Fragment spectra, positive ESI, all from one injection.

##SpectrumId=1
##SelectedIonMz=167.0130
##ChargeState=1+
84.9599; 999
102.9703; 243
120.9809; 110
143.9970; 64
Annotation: Likely inorganic or metal-containing ion. Eluted at 117 s.

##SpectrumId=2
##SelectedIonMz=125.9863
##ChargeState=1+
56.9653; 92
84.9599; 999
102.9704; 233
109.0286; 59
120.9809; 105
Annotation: Likely calcium adduct ion: CaC3H4NO2+. Eluted at 118 s.

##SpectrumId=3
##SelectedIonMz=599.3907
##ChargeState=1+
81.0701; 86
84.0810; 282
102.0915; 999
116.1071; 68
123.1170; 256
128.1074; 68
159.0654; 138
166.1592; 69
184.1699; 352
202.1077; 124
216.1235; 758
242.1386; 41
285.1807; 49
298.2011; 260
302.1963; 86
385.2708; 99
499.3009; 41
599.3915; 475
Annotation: Small ions: 166.1592 C11H20N+, 128.1074 C7H14NO+, 123.1170 C9H15+, 84.0810 C5H10N+, 81.0701 C6H9+. Tentative formulas, best first: C31H55N2O9+, score 0.32. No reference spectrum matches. Eluted at 119 s.

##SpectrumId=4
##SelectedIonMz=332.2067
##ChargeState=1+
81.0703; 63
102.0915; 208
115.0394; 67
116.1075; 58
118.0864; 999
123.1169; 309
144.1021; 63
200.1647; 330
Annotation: Ion formula probably C16H30NO6+. Eluted at 119 s.
Annotated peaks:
- m/z 200.1647 C11H22NO2+
- m/z 144.1021 C7H14NO2+
- m/z 123.1169 C9H15+
- m/z 118.0864 C5H12NO2+
- m/z 116.1075 C6H14NO+
- m/z 115.0394 C5H7O3+
- m/z 102.0915 C5H12NO+
- m/z 81.0703 C6H9+

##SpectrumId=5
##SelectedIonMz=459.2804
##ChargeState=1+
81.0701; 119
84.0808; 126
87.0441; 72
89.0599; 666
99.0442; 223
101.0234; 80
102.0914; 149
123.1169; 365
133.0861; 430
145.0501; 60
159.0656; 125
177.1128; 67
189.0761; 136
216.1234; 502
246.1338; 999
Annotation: Small ions: 123.1169 C9H15+, 101.0234 C4H5O3+, 89.0599 C4H9O2+, 87.0441 C4H7O2+, 84.0808 C5H10N+, 81.0701 C6H9+. No confident formula. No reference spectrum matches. Eluted at 119 s.

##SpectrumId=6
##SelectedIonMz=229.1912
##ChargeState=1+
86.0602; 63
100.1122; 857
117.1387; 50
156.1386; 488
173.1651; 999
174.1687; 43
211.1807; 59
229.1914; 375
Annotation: Likely N-[6-(propanoylamino)hexyl]propanamide, CCC(=O)NCCCCCCNC(=O)CC (C12H24N2O2, [M+H]+). Class: Carboxylic acids and derivatives. Eluted at 120 s.
Possible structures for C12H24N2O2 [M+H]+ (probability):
- N-[6-(propanoylamino)hexyl]propanamide, CCC(=O)NCCCCCCNC(=O)CC (74%)
- other (26%)
Annotated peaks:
- m/z 229.1914 C12H25N2O2+ precursor
- m/z 211.1807 C12H23N2O+
- m/z 173.1651 C9H21N2O+ (*NCCCCCCNC(=O)CC)
- m/z 156.1386 C9H18NO+ (*CCCCCCNC(=O)CC)
- m/z 117.1387 C6H17N2+
- m/z 100.1122 C6H14N+
- m/z 86.0602 C4H8NO+ (*CNC(=O)CC)

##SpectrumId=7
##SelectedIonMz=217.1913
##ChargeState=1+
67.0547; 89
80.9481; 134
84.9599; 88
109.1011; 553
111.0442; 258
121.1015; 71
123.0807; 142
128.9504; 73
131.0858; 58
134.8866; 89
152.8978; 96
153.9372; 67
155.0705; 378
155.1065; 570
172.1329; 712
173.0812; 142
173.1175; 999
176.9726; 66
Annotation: Ion formula probably C11H25N2O2+. This scan alone may not settle the call. Eluted at 120 s.

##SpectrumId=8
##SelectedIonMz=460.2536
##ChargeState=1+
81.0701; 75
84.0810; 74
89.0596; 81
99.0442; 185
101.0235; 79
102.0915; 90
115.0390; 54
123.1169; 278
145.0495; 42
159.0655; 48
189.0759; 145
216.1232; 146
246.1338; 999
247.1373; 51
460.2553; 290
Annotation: Likely formula C22H37NO9 ([M+H]+, ion C22H38NO9+). Eluted at 120 s.
Possible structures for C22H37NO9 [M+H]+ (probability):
- COC(=O)CCC(=O)OC1CC(C)(C)N(CCOC(=O)CCC(=O)OCCO)C(C)(C)C1 (in silico) (20%)
- other (80%)
Annotated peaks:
- m/z 460.2553 C22H38NO9+ precursor
- m/z 246.1338 C11H20NO5+
- m/z 216.1232 C10H18NO4+
- m/z 189.0759 C8H13O5+
- m/z 159.0655 C7H11O4+
- m/z 145.0495 C6H9O4+
- m/z 123.1169 C9H15+
- m/z 115.0390 C5H7O3+
- m/z 102.0915 C5H12NO+
- m/z 101.0235 C4H5O3+
- m/z 99.0442 C5H7O2+
- m/z 89.0596 C4H9O2+
- m/z 84.0810 C5H10N+
- m/z 81.0701 C6H9+

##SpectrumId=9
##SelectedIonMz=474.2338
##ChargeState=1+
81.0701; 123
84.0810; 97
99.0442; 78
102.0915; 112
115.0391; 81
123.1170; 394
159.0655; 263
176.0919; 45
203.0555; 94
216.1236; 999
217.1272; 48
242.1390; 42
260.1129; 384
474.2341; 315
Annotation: Ion formula probably C22H36NO10+. Eluted at 121 s.
Annotated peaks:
- m/z 474.2341 C22H36NO10+ precursor
- m/z 260.1129 C11H18NO6+
- m/z 242.1390 C12H20NO4+
- m/z 216.1236 C10H18NO4+
- m/z 203.0555 C8H11O6+
- m/z 176.0919 C7H14NO4+
- m/z 159.0655 C7H11O4+
- m/z 123.1170 C9H15+
- m/z 115.0391 C5H7O3+
- m/z 102.0915 C5H12NO+
- m/z 99.0442 C5H7O2+
- m/z 84.0810 C5H10N+
- m/z 81.0701 C6H9+

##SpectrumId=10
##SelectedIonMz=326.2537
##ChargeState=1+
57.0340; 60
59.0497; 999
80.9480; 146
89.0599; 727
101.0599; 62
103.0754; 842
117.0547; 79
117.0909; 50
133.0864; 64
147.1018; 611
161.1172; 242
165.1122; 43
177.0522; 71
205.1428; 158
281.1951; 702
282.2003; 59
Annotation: Ion formula probably C15H36NO6+. Eluted at 122 s.
Annotated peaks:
- m/z 281.1951 C13H29O6+
- m/z 165.1122 C7H17O4+
- m/z 161.1172 C8H17O3+
- m/z 147.1018 C7H15O3+
- m/z 133.0864 C6H13O3+
- m/z 117.0909 C6H13O2+
- m/z 117.0547 C5H9O3+
- m/z 103.0754 C5H11O2+
- m/z 101.0599 C5H9O2+
- m/z 89.0599 C4H9O2+
- m/z 59.0497 C3H7O+
- m/z 57.0340 C3H5O+

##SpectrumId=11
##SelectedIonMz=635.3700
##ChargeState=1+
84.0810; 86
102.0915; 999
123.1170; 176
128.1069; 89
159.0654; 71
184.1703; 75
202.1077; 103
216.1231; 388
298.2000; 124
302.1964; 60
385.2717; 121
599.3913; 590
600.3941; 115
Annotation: Small ions: 123.1170 C9H15+, 84.0810 C5H10N+. No confident formula. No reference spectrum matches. Eluted at 122 s.

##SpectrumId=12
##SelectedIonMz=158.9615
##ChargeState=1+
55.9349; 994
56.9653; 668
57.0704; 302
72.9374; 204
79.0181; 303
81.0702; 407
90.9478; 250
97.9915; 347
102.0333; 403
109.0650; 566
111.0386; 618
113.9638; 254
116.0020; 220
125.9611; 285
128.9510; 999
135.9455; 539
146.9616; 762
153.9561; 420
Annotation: Neutral losses: CH2O to 128.9510. No confident formula. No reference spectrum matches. Eluted at 122 s.

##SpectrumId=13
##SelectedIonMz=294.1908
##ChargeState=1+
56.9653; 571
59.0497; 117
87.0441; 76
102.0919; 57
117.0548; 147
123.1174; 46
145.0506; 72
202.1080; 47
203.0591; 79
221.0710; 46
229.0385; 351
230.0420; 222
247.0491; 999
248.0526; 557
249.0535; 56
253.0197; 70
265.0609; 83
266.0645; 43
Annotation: Ion formula probably C13H28NO6+. This scan alone may not settle the call. Much of the strong signal is not assigned to this ion. Eluted at 122 s.

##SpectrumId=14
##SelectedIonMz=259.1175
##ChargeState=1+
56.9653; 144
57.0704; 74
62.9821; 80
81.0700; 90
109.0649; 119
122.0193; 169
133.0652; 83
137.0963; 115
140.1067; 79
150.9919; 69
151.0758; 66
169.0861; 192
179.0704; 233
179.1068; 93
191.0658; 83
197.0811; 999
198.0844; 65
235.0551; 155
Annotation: Ion formula probably C12H19O6+. Another ion of the same compound would help confirm this. Eluted at 123 s.
Annotated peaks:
- m/z 197.0811 C10H13O4+
- m/z 179.1068 C11H15O2+
- m/z 179.0704 C10H11O3+
- m/z 169.0861 C9H13O3+
- m/z 151.0758 C9H11O2+
- m/z 137.0963 C9H13O+
- m/z 133.0652 C9H9O+
- m/z 109.0649 C7H9O+
- m/z 81.0700 C6H9+
- m/z 57.0704 C4H9+

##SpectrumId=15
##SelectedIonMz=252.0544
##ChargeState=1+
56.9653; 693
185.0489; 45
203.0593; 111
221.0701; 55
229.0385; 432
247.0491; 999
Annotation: Likely calcium adduct ion: CaC10H14NO4+. Eluted at 123 s.

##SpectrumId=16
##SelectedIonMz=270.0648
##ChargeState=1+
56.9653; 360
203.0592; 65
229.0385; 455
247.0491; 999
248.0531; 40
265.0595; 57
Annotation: Likely calcium adduct ion: CaC10H16NO5+. Eluted at 124 s.

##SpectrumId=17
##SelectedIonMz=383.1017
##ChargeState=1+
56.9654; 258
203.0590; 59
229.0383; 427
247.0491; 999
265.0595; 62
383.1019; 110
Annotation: Tentative formulas, best first: C15H19N4O6S+, score 0.41. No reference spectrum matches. Eluted at 125 s.

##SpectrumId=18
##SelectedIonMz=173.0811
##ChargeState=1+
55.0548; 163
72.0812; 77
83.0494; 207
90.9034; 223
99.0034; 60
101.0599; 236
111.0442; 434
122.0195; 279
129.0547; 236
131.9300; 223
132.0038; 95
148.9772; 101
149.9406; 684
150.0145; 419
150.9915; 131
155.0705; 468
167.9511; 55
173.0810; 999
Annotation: Composition C8H13O4+; not identified further. May be an in-source fragment. Eluted at 125 s.

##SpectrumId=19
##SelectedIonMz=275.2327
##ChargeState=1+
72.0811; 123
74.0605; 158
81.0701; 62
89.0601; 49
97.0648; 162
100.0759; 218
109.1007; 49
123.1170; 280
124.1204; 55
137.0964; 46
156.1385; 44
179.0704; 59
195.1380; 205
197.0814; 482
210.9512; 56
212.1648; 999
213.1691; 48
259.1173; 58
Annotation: Small ions: 123.1170 C9H15+, 100.0759 C5H10NO+, 74.0605 C3H8NO+, 72.0811 C4H10N+. No confident formula. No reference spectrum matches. Eluted at 125 s.

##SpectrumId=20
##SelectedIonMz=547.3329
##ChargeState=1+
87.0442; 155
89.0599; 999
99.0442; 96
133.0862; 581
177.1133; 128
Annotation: Likely dodecaethylene glycol, OCCOCCOCCOCCOCCOCCOCCOCCOCCOCCOCCOCCO (C24H50O13, [M+H]+). Eluted at 127 s.
Possible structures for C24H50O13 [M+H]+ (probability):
- dodecaethylene glycol, OCCOCCOCCOCCOCCOCCOCCOCCOCCOCCOCCOCCO (83%)
- other (17%)
Annotated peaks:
- m/z 177.1133 C8H17O4+ (*CCOCCOCCOCCO)
- m/z 133.0862 C6H13O3+ (*CCOCCOCCO)
- m/z 99.0442 C5H7O2+
- m/z 89.0599 C4H9O2+ (*CCOCCO)
- m/z 87.0442 C4H7O2+

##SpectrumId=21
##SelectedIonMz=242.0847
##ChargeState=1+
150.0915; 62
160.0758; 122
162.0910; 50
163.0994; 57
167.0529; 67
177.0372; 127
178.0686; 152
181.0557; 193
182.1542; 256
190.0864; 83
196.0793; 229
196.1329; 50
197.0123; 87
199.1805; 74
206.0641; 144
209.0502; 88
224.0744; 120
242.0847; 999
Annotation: Ion formula probably C11H16NO3S+. Eluted at 128 s.
Annotated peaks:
- m/z 242.0847 C11H16NO3S+ precursor
- m/z 224.0744 C11H14NO2S+
- m/z 209.0502 C10H11NO2S+•
- m/z 206.0641 C11H12NOS+
- m/z 196.0793 C10H14NOS+
- m/z 190.0864 C11H12NO2+
- m/z 181.0557 C9H11NOS+•
- m/z 178.0686 C10H12NS+
- m/z 177.0372 C10H9OS+
- m/z 167.0529 C9H11OS+
- m/z 163.0994 C10H13NO+•
- m/z 162.0910 C10H12NO+
- m/z 160.0758 C10H10NO+
- m/z 150.0915 C9H12NO+

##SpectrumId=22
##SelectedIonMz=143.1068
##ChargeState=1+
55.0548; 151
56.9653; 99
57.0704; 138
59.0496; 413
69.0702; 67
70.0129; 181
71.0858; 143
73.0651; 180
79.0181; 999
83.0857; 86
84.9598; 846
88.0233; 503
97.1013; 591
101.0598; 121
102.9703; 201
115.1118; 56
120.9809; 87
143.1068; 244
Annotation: Likely formula C8H14O2 ([M+H]+, ion C8H15O2+). Much of the strong signal is not assigned to this ion. Eluted at 128 s.

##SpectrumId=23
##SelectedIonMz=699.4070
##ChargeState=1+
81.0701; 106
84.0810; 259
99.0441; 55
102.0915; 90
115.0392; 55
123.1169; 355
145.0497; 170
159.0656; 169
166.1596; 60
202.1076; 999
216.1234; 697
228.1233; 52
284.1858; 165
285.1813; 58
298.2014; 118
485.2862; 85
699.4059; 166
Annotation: Ion formula probably C36H55N6O8+. Another ion of the same compound would help confirm this. Eluted at 129 s.
Annotated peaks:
- m/z 699.4059 C36H55N6O8+ precursor
- m/z 228.1233 C11H18NO4+
- m/z 202.1076 C9H16NO4+
- m/z 166.1596 C11H20N+
- m/z 159.0656 C7H11O4+
- m/z 145.0497 C6H9O4+
- m/z 123.1169 C9H15+
- m/z 115.0392 C5H7O3+
- m/z 102.0915 C5H12NO+
- m/z 99.0441 C5H7O2+
- m/z 84.0810 C5H10N+
- m/z 81.0701 C6H9+

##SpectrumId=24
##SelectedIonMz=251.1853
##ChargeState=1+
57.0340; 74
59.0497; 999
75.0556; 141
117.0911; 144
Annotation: [M+H]+ of C12H26O5; best candidate, uncertain: Tetrapropylene glycol, CC(O)COC(C)COC(C)COC(C)CO. Eluted at 130 s.
Possible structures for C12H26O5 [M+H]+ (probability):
- Tetrapropylene glycol, CC(O)COC(C)COC(C)COC(C)CO (52%)
- CC(O)COCC(C)OC(C)COCC(C)O (7%)
- 1-[2-[2-(2-hydroxypropoxy)propoxy]propoxy]propan-2-ol, CC(O)COCC(C)OCC(C)OCC(C)O (6%)
- 3-[3-[3-(3-hydroxypropoxy)propoxy]propoxy]propan-1-ol, OCCCOCCCOCCCOCCCO (4%)
- other (31%)
Annotated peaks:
- m/z 117.0911 C6H13O2+
- m/z 59.0497 C3H7O+
- m/z 57.0340 C3H5O+

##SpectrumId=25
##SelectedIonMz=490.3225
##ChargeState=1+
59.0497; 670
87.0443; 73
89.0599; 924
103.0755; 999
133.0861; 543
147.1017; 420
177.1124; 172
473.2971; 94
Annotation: Likely COCCOCCOCCOCCOCCOCCOCCOCCOCCOCCO (C21H44O11, [M+NH4]+). Class: Organooxygen compounds. Eluted at 131 s.
Possible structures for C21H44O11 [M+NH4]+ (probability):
- COCCOCCOCCOCCOCCOCCOCCOCCOCCOCCO (73%)
- other (27%)
Annotated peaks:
- m/z 473.2971 C21H45O11+
- m/z 177.1124 C8H17O4+
- m/z 147.1017 C7H15O3+ (*CCOCCOCCOC)
- m/z 133.0861 C6H13O3+
- m/z 103.0755 C5H11O2+ (*CCOCCOC)
- m/z 89.0599 C4H9O2+
- m/z 87.0443 C4H7O2+
- m/z 59.0497 C3H7O+

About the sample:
Source given for the study: environmental samples
Instrument: Q Exactive
Study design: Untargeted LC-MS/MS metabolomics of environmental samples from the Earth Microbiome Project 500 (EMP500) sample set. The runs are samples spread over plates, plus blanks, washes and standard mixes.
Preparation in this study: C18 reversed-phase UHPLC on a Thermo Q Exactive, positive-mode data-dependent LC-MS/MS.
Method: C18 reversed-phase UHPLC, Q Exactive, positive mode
Title: EMP 500 Metabolomics
Accession: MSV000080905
